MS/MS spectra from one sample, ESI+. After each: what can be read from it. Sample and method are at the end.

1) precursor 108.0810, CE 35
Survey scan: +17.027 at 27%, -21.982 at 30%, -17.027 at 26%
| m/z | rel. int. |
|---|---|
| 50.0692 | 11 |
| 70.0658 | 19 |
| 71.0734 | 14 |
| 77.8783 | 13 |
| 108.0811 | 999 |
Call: Best ion formula, uncertain: C7H10N+. This scan alone may not settle the call. tR 11.3 min.

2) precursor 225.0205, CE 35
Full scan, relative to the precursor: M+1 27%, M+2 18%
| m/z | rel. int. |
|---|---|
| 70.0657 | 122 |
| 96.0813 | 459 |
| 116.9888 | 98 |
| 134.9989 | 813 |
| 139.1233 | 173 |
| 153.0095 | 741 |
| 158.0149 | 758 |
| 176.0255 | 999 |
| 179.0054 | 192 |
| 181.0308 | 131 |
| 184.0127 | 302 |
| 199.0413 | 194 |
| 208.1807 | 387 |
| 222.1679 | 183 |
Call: Losses from the precursor: CO2 to 181.0308. tR 11.3 min.

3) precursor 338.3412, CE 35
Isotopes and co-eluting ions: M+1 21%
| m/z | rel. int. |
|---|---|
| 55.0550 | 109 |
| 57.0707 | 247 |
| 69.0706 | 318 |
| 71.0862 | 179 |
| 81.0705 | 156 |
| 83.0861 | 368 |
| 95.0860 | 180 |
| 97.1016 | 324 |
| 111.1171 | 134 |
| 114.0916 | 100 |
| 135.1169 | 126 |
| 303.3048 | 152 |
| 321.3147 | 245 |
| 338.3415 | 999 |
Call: C22H44NO+; most likely C22H43NO as [M+H]+. No structure assigned. (p = 0.94). tR 11.3 min.
Peak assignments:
m/z 338.3415 precursor
m/z 303.3048 C22H39+ (loss of H2O + NH3)
m/z 135.1169 C10H15+
m/z 114.0916 C6H12NO+
m/z 111.1171 C8H15+
m/z 97.1016 C7H13+
m/z 95.0860 C7H11+
m/z 83.0861 C6H11+
m/z 81.0705 C6H9+
m/z 71.0862 C5H11+
m/z 69.0706 C5H9+
m/z 57.0707 C4H9+
m/z 55.0550 C4H7+

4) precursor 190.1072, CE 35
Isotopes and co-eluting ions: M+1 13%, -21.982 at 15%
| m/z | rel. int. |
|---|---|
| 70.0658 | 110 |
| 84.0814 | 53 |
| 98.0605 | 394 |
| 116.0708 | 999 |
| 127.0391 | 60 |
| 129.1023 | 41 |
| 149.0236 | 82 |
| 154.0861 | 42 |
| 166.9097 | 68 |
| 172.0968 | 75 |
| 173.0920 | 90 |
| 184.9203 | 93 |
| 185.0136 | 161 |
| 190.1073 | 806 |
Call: Ion formula C8H16NO4+; adduct and structure open. This scan alone may not settle the call. (p = 0.95). tR 11.4 min.
Peak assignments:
m/z 190.1073 precursor
m/z 172.0968 C8H14NO3+ (loss of H2O)
m/z 154.0861 C8H12NO2+ (loss of 2 H2O)
m/z 127.0391 C6H7O3+ (loss of C2H9NO)
m/z 116.0708 C5H10NO2+ (loss of C3H6O2)
m/z 98.0605 C5H8NO+ (loss of C3H8O3)
m/z 84.0814 C5H10N+
m/z 70.0658 C4H8N+

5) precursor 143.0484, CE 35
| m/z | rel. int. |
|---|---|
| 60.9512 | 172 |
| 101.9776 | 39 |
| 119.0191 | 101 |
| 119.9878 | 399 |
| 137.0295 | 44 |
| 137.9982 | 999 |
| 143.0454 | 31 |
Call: Ion formula C2H11N2O3S+; adduct and structure open. Another ion of the same compound would help confirm this. Some main peaks are unassigned, so the spectrum may be mixed. The spectrum may be mixed. tR 11.4 min.

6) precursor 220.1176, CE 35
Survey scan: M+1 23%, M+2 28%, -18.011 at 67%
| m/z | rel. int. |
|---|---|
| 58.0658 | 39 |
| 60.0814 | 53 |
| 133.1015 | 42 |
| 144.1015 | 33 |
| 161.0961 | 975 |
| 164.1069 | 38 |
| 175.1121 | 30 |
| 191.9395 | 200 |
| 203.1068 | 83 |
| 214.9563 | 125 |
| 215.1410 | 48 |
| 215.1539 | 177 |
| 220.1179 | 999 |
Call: Ion formula C9H18NO5+; adduct and structure open. Another ion of the same compound would help confirm this. Some main peaks are unassigned, so the spectrum may be mixed. tR 11.4 min.

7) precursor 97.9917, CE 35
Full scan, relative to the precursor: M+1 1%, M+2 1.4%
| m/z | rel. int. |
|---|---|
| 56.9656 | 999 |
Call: Likely inorganic or metal-containing ion. This scan alone may not settle the call. (p = 0.78). tR 11.4 min.

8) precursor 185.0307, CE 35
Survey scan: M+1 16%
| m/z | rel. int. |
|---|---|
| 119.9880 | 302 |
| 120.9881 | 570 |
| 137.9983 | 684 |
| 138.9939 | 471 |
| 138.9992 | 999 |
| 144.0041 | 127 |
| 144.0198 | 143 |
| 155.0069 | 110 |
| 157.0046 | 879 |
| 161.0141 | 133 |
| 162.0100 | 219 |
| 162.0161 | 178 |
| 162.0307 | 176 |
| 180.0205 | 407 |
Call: No confident match or formula. tR 11.4 min.

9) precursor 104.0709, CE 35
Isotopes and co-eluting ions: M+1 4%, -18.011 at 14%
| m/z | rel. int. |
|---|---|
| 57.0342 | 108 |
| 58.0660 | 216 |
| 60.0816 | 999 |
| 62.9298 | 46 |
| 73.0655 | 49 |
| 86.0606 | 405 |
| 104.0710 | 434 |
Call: Likely 3-aminoisobutanoic acid, CC(CN)C(=O)O (C4H9NO2, [M+H]+). (p = 0.72). tR 11.4 min.
Possible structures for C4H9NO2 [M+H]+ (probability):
3-aminoisobutanoic acid, CC(CN)C(=O)O: 0.72
other: 0.28
Peak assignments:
m/z 104.0710 precursor
m/z 86.0606 C4H8NO+ (loss of H2O)
m/z 60.0816 C3H10N+ (loss of CO2)
m/z 58.0660 C3H8N+ (loss of CH2O2)
m/z 57.0342 C3H5O+ (loss of CH5NO)

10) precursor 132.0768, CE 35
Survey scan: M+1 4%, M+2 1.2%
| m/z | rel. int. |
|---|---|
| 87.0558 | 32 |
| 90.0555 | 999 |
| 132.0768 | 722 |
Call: Likely Creatine, CN(CC(=O)O)C(=N)N (C4H9N3O2, [M+H]+). (p = 0.85). tR 11.4 min.
Possible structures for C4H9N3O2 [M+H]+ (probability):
Creatine, CN(CC(=O)O)C(=N)N: 0.85
other: 0.15
Peak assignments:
m/z 132.0768 precursor
m/z 90.0555 C3H8NO2+ (loss of CH2N2)

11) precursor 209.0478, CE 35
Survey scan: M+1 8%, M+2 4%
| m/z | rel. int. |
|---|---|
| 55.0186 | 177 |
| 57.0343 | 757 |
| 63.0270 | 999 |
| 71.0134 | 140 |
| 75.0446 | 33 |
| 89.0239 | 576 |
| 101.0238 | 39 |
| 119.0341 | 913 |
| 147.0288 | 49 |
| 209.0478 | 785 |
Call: Best ion formula, uncertain: C7H13O5S+. (p = 0.85). tR 11.5 min.
Possible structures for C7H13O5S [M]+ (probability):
C[S+](C)CC(C(=O)O)C(O)C(=O)O (in silico): 0.09
C[S+](C)CC(O)C(O)C(=O)C(=O)O (in silico): 0.07
other: 0.84
Peak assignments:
m/z 209.0478 precursor
m/z 147.0288 C5H7O5+ (loss of C2H6S)
m/z 119.0341 C4H7O4+ (loss of C3H6OS)
m/z 89.0239 C3H5O3+
m/z 71.0134 C3H3O2+
m/z 63.0270 C2H7S+
m/z 57.0343 C3H5O+
m/z 55.0186 C3H3O+

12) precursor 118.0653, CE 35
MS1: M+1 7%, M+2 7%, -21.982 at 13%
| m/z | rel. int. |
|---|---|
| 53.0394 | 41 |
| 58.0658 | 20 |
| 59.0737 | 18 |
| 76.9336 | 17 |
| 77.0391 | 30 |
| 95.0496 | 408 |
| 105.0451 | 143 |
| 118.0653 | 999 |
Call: Best ion formula, uncertain: C8H8N+. tR 11.5 min.

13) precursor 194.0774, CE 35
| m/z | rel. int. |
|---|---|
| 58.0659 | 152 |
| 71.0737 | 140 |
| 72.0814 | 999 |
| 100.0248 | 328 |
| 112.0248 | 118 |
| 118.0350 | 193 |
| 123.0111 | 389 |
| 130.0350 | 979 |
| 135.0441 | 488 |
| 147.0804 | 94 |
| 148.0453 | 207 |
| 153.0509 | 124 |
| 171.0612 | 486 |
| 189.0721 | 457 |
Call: By mass alone: 147.0804 C10H11O+. The spectrum may be mixed. tR 11.5 min.

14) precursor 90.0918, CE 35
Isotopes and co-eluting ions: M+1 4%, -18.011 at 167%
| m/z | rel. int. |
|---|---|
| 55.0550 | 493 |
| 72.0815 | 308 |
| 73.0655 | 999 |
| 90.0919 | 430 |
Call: Losses from the precursor: NH3 to 73.0655, H2O to 72.0815, H2O + NH3 to 55.0550. By mass alone: 73.0655 C4H9O+, 72.0815 C4H10N+. tR 11.5 min.

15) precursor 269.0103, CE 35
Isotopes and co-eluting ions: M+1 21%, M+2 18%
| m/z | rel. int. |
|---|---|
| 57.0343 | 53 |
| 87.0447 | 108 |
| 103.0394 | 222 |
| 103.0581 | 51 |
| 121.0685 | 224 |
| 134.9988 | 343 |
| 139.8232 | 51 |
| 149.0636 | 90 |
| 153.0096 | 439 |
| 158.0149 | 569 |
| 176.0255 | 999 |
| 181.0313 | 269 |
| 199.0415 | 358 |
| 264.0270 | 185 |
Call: Likely metal adduct ion. (p = 0.51). tR 11.6 min.

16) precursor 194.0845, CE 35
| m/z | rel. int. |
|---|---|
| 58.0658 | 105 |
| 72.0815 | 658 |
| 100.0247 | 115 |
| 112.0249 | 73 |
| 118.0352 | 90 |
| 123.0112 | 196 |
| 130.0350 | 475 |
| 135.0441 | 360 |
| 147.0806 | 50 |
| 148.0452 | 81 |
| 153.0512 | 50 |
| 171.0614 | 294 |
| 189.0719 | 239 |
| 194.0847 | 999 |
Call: Best ion formula, uncertain: C7H16NO3S+. This scan alone may not settle the call. The spectrum may be mixed. tR 11.6 min.

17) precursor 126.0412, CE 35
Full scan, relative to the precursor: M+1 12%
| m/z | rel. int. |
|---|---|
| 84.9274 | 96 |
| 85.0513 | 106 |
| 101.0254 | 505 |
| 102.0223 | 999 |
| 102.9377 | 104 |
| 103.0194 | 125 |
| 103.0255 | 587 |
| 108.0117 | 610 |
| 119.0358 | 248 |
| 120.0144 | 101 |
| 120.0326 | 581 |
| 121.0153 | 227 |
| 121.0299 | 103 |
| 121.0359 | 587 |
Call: Not annotated. tR 11.6 min.

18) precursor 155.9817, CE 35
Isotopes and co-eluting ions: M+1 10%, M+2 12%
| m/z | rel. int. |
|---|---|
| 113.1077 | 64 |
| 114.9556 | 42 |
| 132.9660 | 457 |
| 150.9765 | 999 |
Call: Likely inorganic or metal-containing ion. (p = 0.80). tR 11.6 min.

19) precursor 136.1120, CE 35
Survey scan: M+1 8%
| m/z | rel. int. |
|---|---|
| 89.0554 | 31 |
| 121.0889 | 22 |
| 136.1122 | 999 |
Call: Best ion formula, uncertain: C9H14N+. tR 11.7 min.

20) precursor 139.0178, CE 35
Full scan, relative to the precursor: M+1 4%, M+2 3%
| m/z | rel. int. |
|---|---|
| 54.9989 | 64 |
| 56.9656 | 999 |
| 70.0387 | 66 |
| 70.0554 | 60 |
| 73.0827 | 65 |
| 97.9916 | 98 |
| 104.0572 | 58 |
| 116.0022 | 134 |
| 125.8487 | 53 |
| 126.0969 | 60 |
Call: Likely inorganic or metal-containing ion. This scan alone may not settle the call. (p = 0.78). tR 11.7 min.

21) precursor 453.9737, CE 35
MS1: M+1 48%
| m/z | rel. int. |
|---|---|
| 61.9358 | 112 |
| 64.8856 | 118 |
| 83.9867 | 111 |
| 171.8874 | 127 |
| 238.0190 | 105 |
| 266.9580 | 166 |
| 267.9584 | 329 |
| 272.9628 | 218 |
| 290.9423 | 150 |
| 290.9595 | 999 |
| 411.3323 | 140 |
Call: Likely inorganic or metal-containing ion. (p = 0.80). tR 11.7 min.

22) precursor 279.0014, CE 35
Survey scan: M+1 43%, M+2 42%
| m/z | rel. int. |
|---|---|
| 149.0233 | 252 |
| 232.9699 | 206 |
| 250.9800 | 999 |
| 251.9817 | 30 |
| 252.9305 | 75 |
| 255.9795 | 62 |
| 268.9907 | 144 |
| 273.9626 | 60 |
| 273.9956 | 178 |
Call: Likely inorganic or metal-containing ion. (p = 0.80). tR 11.7 min.

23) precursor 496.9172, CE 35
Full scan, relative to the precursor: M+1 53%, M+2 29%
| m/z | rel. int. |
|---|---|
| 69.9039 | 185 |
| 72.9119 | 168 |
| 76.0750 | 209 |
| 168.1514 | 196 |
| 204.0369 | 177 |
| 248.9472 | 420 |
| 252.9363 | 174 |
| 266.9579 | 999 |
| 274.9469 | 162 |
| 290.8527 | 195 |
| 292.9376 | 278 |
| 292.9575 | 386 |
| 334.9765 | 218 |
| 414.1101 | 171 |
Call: Likely inorganic or metal-containing ion. (p = 0.65). tR 11.8 min.

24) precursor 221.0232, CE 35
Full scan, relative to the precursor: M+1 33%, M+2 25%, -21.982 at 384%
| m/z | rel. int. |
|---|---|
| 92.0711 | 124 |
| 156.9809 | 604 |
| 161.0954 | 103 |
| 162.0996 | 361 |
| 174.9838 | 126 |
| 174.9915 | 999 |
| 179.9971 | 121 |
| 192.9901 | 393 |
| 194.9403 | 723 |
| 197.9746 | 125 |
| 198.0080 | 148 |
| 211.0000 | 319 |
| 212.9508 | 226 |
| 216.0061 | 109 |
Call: Likely inorganic or metal-containing ion. (p = 0.80). tR 11.8 min.

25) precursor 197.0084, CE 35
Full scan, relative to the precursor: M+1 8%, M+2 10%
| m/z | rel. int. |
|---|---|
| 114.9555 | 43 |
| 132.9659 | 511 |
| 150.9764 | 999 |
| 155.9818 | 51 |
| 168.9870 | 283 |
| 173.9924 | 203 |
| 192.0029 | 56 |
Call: Likely inorganic or metal-containing ion. (p = 0.80). tR 11.8 min.

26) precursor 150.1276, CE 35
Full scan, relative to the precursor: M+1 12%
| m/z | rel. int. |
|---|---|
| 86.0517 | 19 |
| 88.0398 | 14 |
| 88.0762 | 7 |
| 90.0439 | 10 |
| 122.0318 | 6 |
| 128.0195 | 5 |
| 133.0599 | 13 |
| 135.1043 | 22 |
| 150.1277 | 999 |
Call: Best ion formula, uncertain: C10H16N+. tR 11.8 min.

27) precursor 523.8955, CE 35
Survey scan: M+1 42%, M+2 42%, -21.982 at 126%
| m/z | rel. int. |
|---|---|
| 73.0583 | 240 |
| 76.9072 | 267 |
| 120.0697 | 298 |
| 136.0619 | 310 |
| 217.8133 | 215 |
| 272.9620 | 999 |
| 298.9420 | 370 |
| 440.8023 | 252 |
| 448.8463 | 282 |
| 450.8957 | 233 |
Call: Likely inorganic or metal-containing ion. (p = 0.65). tR 11.8 min.

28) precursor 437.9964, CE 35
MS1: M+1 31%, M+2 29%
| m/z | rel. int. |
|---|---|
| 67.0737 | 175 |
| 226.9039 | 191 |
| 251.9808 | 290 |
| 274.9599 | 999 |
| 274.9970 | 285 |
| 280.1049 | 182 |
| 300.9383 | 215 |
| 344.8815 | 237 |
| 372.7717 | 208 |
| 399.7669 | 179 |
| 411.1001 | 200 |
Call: Likely inorganic or metal-containing ion. (p = 0.65). tR 11.9 min.

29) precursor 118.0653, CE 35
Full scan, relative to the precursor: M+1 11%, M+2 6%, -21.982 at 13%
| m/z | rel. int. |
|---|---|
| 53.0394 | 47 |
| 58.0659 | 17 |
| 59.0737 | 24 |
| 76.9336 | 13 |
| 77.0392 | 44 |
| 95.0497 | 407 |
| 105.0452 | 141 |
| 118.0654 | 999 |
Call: Best ion formula, uncertain: C8H8N+. tR 11.9 min.

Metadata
MS platform: Q Exactive
This injection: method: HILIC positive mode DDA; run type: pooled QC; chromatography: HILIC; SeQuant ZIC- pHILIC (150 x 2.1mm,5um); material: Marine particulate matter
Dataset: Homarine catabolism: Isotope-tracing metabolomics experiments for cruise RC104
